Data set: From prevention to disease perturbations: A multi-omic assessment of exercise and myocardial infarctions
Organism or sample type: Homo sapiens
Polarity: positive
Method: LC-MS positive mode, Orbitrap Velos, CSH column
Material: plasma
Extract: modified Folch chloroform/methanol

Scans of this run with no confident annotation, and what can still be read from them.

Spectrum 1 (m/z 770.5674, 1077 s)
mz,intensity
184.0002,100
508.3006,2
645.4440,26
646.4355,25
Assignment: Ion formula probably C43H81NO8P+. Likely class: Glycerophospholipids. Confidence 0.85.
Annotated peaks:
184.0002 C3H7NO6P+

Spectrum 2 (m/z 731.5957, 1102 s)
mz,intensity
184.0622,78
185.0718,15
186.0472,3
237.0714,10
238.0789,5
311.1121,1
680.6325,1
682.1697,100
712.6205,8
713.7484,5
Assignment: Ion formula probably C41H82N2O6P+. What was isolated is the M+2 isotope of that ion.

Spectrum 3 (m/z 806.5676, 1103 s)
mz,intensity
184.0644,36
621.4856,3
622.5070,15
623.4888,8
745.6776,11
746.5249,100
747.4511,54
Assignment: Ion formula probably C46H81NO8P+. This scan alone may not settle the call. Confidence 0.75.
Annotated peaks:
622.5070 C38H71O4P+•
746.5249 C44H75O7P+•

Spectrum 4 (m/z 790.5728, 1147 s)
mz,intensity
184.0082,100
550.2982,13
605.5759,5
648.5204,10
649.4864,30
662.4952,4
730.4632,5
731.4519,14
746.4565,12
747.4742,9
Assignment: Ion formula probably C46H81NO7P+. This scan alone may not settle the call.

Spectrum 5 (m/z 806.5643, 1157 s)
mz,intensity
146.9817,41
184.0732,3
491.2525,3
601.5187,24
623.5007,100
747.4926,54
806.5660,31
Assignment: Likely the lipid PC 36:3 (C44H82NO8P, [M+Na]+). Confidence 0.83.
Annotated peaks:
146.9817 C2H5NaO4P+
601.5187 C39H69O4+
747.4926 C41H73NaO8P+
806.5660 C44H82NNaO8P+ precursor

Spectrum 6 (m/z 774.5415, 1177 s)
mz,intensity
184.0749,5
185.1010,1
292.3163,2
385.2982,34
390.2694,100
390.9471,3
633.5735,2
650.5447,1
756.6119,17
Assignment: Ion formula probably C45H77NO7P+. Likely class: Glycerophospholipids. This scan alone may not settle the call. Confidence 0.84.
Annotated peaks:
184.0749 C12H10NO+
385.2982 C25H39NO2+•

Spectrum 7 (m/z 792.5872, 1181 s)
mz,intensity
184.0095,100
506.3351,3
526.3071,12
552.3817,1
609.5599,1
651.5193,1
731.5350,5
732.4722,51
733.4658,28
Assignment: Ion formula probably C46H83NO7P+. Some main peaks are unassigned, so the spectrum may be mixed.

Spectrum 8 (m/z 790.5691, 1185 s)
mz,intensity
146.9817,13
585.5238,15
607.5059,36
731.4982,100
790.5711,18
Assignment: C44H82NNaO7P+; most likely C44H82NO7P as [M+Na]+. No structure assigned. Likely class: Glycerophospholipids. Confidence 0.77.
Annotated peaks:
146.9817 C2H5NaO4P+
585.5238 C39H69O3+
731.4982 C41H73NaO7P+
790.5711 C44H82NNaO7P+ precursor

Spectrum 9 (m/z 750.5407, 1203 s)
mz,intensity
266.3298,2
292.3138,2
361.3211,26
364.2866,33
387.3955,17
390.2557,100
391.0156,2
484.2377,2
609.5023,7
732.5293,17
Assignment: Ion formula probably C43H77NO7P+. This scan alone may not settle the call. Confidence 0.85.
Annotated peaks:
732.5293 C43H75NO6P+

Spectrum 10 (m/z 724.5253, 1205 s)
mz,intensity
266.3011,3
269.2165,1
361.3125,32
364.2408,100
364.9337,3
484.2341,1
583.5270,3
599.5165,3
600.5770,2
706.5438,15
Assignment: Ion formula probably C41H75NO7P+. Likely class: Glycerophospholipids. This scan alone may not settle the call. Confidence 0.79.

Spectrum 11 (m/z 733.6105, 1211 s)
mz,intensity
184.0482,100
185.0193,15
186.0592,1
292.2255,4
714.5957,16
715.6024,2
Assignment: Tentative formulas, best first: C41H85N2O6S+ (score 0.24, explains 95%).

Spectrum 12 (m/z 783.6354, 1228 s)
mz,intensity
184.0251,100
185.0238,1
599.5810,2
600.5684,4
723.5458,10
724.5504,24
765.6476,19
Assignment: C45H88N2O6P+; most likely C45H87N2O6P as [M+H]+. No structure assigned. Likely class: Sphingolipids. This scan alone may not settle the call. Confidence 0.91.

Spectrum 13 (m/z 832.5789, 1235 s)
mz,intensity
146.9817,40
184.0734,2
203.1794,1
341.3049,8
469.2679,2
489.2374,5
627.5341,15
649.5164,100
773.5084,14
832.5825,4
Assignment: Tentatively the lipid PC 38:4 (C46H84NO8P, [M+Na]+). Confidence 0.50.
Annotated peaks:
146.9817 C2H5NaO4P+
341.3049 C21H41O3+
489.2374 C25H39NaO6P+
773.5084 C43H75NaO8P+
832.5825 C46H84NNaO8P+ precursor

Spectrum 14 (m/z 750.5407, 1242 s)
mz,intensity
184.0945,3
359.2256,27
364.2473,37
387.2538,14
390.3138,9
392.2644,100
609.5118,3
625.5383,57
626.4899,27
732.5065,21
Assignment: Ion formula probably C43H77NO7P+.

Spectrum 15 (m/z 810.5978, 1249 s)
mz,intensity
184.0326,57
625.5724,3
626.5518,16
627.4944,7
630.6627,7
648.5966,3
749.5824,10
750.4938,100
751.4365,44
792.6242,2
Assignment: Ion formula probably C46H85NO8P+. This scan alone may not settle the call. Some main peaks are unassigned, so the spectrum may be mixed.

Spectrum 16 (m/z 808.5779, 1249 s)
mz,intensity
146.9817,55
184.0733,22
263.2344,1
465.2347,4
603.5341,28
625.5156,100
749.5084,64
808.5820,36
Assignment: Ion formula probably C44H84NNaO8P+. Likely class: Glycerophospholipids. Confidence 0.64.
Annotated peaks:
146.9817 C2H5NaO4P+
749.5084 C41H75NaO8P+
808.5820 C44H84NNaO8P+ precursor

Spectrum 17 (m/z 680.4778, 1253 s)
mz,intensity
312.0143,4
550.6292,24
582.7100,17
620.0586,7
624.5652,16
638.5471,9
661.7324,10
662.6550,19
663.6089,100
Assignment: Ion formula probably C42H67NO4P+. This ion alone may not settle the call. Some main peaks are unassigned, so the spectrum may be mixed.

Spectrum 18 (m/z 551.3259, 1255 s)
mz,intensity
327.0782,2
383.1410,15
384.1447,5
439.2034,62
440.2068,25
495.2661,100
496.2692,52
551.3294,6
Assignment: C34H48O4P+; most likely C34H47O4P as [M+H]+. No structure assigned. Confidence 0.72.
Annotated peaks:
383.1410 C22H24O4P+
439.2034 C26H32O4P+
495.2661 C30H40O4P+
551.3294 C34H48O4P+ precursor
Possible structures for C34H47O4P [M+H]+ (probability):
bis(2,4-ditert-butylphenyl) phenyl phosphate, CC(C)(C)c1ccc(OP(=O)(Oc2ccccc2)Oc2ccc(C(C)(C)C)cc2C(C)(C)C)c(C(C)(C)C)c1: 0.28
CC(C)(C)c1ccc(OP(=O)(Oc2ccc(C(C)(C)C)cc2)Oc2ccc(C(C)(C)C)cc2C(C)(C)C)cc1 (in silico): 0.03
none of these: 0.69

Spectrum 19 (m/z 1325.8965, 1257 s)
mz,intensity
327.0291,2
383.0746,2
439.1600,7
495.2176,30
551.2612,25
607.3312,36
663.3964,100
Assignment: Ion formula probably C84H127O8P2+. This ion alone may not settle the call. Some main peaks are unassigned, so the spectrum may be mixed.

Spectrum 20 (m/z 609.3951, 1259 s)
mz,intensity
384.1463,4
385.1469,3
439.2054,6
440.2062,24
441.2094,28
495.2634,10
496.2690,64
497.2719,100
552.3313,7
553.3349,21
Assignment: Ion formula probably C38H56O4P+. What was isolated is the M+2 isotope of that ion.

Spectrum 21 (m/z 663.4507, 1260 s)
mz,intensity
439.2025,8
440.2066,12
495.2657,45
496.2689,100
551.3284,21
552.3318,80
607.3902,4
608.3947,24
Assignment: [M+H]+ of C42H63O4P, probably Tris(2,4-di-tert-butylphenyl)phosphate, CC(C)(C)c1ccc(OP(=O)(Oc2ccc(C(C)(C)C)cc2C(C)(C)C)Oc2ccc(C(C)(C)C)cc2C(C)(C)C)c(C(C)(C)C)c1.

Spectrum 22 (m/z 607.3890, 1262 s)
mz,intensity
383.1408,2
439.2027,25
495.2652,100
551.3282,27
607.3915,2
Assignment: C38H56O4P+; most likely C38H55O4P as [M+H]+. No structure assigned. Likely class: Organic phosphoric acids and derivatives. Confidence 0.88.
Annotated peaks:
439.2027 C26H32O4P+
495.2652 C30H40O4P+
551.3282 C34H48O4P+
607.3915 C38H56O4P+ precursor
Possible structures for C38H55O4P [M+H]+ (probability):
CC(C)(C)c1ccc(OP(=O)(Oc2ccc(C(C)(C)C)cc2C(C)(C)C)Oc2ccc(C(C)(C)C)cc2C(C)(C)C)cc1 (in silico): 0.16
(2-tert-butylphenyl) bis(2,4-ditert-butylphenyl) phosphate, CC(C)(C)c1ccc(OP(=O)(Oc2ccccc2C(C)(C)C)Oc2ccc(C(C)(C)C)cc2C(C)(C)C)c(C(C)(C)C)c1: 0.04
none of these: 0.80

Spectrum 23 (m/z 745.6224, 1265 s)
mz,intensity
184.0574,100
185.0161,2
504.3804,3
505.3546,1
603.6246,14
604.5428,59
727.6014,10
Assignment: Ion formula probably C42H86N2O6P+. This scan alone may not settle the call. Some main peaks are unassigned, so the spectrum may be mixed.

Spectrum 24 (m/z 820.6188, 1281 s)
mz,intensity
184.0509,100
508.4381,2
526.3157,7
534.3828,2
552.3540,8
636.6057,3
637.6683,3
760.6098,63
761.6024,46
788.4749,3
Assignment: Ion formula probably C48H87NO7P+. This scan alone may not settle the call.

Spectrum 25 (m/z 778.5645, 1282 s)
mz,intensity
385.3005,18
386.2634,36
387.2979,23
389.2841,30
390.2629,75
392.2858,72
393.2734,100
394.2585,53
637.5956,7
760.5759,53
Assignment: Ion formula probably C45H79NO7P+. What was isolated is the M+2 isotope of that ion.

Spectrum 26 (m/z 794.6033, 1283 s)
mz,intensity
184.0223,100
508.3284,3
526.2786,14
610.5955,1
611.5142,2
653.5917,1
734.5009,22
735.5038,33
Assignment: Ion formula probably C44H86NNaO7P+. This ion alone may not settle the call.

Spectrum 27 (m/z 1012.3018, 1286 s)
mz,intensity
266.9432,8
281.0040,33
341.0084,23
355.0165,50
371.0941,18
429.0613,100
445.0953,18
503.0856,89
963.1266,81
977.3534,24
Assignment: Reads as siloxane background ion. This scan alone may not settle the call. Confidence 0.93.

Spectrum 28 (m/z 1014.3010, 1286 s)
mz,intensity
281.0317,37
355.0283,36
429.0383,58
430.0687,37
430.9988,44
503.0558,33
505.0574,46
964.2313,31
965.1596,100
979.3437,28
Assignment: Reads as siloxane background ion. This scan alone may not settle the call. Confidence 0.93.

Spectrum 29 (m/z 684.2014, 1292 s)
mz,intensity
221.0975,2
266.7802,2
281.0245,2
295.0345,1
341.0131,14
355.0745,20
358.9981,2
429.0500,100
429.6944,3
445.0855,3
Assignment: Reads as siloxane background ion. This scan alone may not settle the call. Confidence 0.93.

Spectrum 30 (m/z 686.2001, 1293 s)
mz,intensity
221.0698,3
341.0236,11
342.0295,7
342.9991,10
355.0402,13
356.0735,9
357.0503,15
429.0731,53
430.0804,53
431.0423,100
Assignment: Reads as siloxane background ion. This scan alone may not settle the call. Confidence 0.93.

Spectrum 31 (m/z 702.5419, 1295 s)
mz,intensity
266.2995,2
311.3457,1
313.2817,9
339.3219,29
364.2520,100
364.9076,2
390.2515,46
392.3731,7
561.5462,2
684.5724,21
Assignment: Ion formula probably C39H77NO7P+. Likely class: Glycerophospholipids. This scan alone may not settle the call. Confidence 0.82.

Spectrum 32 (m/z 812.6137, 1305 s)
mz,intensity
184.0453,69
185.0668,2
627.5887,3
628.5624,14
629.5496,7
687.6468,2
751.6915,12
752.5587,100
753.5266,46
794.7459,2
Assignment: Composition C46H87NO8P+; not identified further. This scan alone may not settle the call.

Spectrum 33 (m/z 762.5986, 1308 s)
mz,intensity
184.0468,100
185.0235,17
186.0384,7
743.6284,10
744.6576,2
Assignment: Ion formula probably C42H85NO8P+.

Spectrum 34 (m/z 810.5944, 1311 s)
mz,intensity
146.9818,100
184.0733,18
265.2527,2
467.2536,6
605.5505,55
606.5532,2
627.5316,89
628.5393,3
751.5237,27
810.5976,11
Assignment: Composition C44H86NNaO8P+; not identified further. This scan alone may not settle the call. Confidence 0.92.
Annotated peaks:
146.9818 C2H5NaO4P+
467.2536 C23H41NaO6P+
605.5505 C39H73O4+
751.5237 C41H77NaO8P+
810.5976 C44H86NNaO8P+ precursor
